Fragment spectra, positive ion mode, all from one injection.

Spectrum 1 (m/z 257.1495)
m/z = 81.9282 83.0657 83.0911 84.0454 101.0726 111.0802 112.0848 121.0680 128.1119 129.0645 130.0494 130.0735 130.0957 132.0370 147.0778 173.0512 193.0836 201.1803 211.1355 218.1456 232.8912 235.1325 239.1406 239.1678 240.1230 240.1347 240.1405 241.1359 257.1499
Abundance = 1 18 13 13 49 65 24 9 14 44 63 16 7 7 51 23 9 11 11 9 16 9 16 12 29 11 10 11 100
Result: Best ion formula, uncertain: C12H21N2O4+. This scan alone may not settle the call. Retention 2.1 min.

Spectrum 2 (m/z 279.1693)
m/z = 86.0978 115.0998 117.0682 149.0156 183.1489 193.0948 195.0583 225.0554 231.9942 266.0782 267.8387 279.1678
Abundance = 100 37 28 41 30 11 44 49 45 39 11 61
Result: [M+H]+ of C15H22N2O3; best candidate, uncertain: tolycaine, CCN(CC)CC(=O)Nc1c(C)cccc1C(=O)OC. Retention 2.6 min.

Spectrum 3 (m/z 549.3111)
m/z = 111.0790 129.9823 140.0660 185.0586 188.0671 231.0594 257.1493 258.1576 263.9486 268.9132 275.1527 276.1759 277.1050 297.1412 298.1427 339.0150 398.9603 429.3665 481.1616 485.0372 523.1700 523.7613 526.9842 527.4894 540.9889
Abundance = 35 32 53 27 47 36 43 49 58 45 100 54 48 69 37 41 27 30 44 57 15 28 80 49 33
assignment = - - - [C12H9O2+] [C6H10N3O4+] [C8H11N2O6+] [C12H21N2O4+] - - - [C19H19N2+] [C20H22N+] - [C9H21N4O7+] [C18H20NO3+] - - - - - - - - - -
Result: The ion is C24H45N4O10+. This scan alone may not settle the call. Retention 2.1 min.

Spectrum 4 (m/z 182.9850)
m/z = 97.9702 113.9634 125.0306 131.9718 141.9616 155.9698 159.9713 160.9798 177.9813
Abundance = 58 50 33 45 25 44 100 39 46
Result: Reads as inorganic or metal-containing ion. Retention 2.4 min.

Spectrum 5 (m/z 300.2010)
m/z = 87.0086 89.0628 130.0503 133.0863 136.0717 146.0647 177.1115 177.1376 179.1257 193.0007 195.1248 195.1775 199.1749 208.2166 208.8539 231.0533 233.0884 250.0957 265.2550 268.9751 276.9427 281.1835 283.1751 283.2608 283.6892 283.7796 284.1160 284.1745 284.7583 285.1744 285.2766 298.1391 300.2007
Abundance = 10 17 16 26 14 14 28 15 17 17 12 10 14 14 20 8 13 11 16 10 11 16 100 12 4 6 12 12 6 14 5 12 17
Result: The ion is C12H30NO7+. This scan alone may not settle the call. Retention 2.2 min.

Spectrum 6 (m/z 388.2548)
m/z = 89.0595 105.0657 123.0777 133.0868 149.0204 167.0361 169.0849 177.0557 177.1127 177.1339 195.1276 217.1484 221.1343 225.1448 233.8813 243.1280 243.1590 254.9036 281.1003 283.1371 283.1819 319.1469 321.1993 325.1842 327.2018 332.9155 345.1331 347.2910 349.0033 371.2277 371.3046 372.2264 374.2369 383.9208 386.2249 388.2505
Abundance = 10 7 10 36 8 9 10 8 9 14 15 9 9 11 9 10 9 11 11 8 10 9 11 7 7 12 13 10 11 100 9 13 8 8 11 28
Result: Best ion formula, uncertain: C16H38NO9+. This scan alone may not settle the call. Retention 2.5 min.

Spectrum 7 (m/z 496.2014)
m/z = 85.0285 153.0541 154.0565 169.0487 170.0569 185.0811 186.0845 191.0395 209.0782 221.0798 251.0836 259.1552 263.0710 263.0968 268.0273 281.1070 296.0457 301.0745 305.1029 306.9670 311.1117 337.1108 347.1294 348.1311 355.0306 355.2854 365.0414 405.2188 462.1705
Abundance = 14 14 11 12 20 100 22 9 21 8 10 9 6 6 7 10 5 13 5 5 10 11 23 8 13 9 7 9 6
assignment = [C4H5O2+] [C8H9O3+] - [C8H9O4+] - [C9H13O4+] - - - [C12H13O4+] - [C13H23O5+] [C17H11O3+] - [C7H10NO10+] - [C5H14NO13+] [C9H17O11+ (C11H17NO2 lost)] - - - [C13H21O10+ (C7H13NO3 lost)] - - - - - - -
Result: C20H34NO13+; most likely C20H30O13 as [M+NH4]+. No structure assigned. Retention 2.3 min.

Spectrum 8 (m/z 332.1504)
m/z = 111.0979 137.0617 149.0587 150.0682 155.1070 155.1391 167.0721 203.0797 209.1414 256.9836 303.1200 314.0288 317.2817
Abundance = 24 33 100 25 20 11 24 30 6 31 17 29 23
assignment = - - [C9H9O2+ (C9H13NO3 lost)] - [C9H15O2+ (C9H7NO3 lost)] - - - - - [C17H19O5+ (CH3N lost)] - -
Result: Best ion formula, uncertain: C18H22NO5+. This scan alone may not settle the call. Retention 2.2 min.

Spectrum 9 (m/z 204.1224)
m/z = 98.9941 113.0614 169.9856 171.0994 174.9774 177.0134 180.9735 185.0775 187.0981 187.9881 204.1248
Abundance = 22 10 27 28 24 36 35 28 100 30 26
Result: The ion is C9H18NO4+. This scan alone may not settle the call. Some main peaks are unassigned, so the spectrum may be mixed. Retention 2.6 min.

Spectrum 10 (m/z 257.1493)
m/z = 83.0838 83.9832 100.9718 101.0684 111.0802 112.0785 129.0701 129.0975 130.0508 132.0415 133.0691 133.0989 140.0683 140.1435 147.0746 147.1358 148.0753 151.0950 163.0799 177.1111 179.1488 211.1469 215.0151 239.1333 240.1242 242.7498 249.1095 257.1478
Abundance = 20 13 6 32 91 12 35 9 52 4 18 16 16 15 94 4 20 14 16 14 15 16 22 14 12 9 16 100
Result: C12H21N2O4+; most likely C12H20N2O4 as [M+H]+. No structure assigned. Retention 2.1 min.

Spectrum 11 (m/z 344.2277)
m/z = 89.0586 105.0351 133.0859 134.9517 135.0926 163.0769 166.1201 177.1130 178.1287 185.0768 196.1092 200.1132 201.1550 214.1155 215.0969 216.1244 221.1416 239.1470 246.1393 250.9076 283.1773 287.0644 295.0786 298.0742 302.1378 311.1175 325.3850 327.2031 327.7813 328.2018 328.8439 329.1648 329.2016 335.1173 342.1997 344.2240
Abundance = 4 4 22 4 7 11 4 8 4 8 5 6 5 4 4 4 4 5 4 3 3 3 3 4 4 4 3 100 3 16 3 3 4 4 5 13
assignment = - - [C6H13O3+ (*CCOCCOCCO)] - - - - [C8H17O4+ (*CCOCCOCCOCCO)] - - - - - - - - - [C10H23O6+ (*OCCOCCOCCOCCOCCO)] - - - - - - - - - [C14H31O8+ (NH3 lost)] - - - - - - - [C14H34NO8+ precursor]
Result: C14H30O8, seen as [M+NH4]+; assigned to heptaethylene glycol, OCCOCCOCCOCCOCCOCCOCCO. This scan alone may not settle the call. Retention 2.4 min.
Chance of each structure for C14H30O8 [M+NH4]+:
  heptaethylene glycol, OCCOCCOCCOCCOCCOCCOCCO, p=90%
  not listed, p=10%

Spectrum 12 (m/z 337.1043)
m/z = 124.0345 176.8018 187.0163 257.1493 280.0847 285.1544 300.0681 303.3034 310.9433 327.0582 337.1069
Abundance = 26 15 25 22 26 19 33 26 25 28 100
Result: Best ion formula, uncertain: C18H18NaO5+. This ion alone may not settle the call. Some main peaks are unassigned, so the spectrum may be mixed. Retention 2.5 min.

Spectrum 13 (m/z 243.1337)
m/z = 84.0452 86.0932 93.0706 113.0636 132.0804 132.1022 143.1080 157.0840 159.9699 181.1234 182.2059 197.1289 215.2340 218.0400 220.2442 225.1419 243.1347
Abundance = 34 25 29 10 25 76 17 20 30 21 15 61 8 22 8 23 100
assignment = [C4H6NO+ (C7H13NO3 lost)] - [C7H9+ (C4H10N2O4 lost)] - [C9H10N+ (C2H9NO4 lost)] [C6H14NO2+ (C5H5NO2 lost)] - - - - - [C10H17N2O2+ (CH2O2 lost)] - - - - [C11H19N2O4+ precursor]
Result: C11H19N2O4+; most likely C11H18N2O4 as [M+H]+. No structure assigned. Likely class: Carboxylic acids and derivatives. Retention 2.5 min.
Chance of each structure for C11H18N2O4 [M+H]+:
  Pyroglutamylleucine, CC(C)CC(NC(=O)C1CCC(=O)N1)C(=O)O, p=45%
  PyroglutamylIsoleucine, CCC(C)C(NC(=O)C1CCC(=O)N1)C(=O)O, p=7%
  not listed, p=48%

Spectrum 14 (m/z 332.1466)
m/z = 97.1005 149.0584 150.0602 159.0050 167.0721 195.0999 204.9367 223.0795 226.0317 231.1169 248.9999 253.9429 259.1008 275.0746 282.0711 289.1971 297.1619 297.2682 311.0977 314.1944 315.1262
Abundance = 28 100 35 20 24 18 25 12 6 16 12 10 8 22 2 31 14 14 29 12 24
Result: Best ion formula, uncertain: C18H22NO5+. This scan alone may not settle the call. Some main peaks are unassigned, so the spectrum may be mixed. Retention 2.5 min.

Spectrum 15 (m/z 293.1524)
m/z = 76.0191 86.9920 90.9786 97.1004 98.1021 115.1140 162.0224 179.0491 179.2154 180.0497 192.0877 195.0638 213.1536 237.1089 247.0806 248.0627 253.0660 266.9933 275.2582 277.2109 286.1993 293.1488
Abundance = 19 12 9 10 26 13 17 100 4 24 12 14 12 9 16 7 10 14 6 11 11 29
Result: Tentatively S-(1-hydroxy-3-methylhexan-3-yl)-cysteinylglycine, CCCC(C)(CCO)SCC(N)C(=O)NCC(=O)O or a related isomer (C12H24N2O4S, [M+H]+). Retention 2.3 min.

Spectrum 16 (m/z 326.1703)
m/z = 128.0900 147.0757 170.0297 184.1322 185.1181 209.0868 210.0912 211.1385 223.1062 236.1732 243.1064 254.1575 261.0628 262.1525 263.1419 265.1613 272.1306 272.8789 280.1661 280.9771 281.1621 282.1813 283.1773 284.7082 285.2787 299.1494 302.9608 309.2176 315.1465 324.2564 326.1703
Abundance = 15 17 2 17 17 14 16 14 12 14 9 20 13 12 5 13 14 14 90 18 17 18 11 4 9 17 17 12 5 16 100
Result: Best ion formula, uncertain: C15H24N3O5+. This scan alone may not settle the call. Retention 2.2 min.

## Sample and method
Organism or sample type: Homo sapiens
MS platform: maXis
Sample metadata: material: skin swab, Armpit; time: week 1.5; treatment: no beauty products; method: C18 positive ESI, maXis Q-TOF; clinical group: healthy
Study: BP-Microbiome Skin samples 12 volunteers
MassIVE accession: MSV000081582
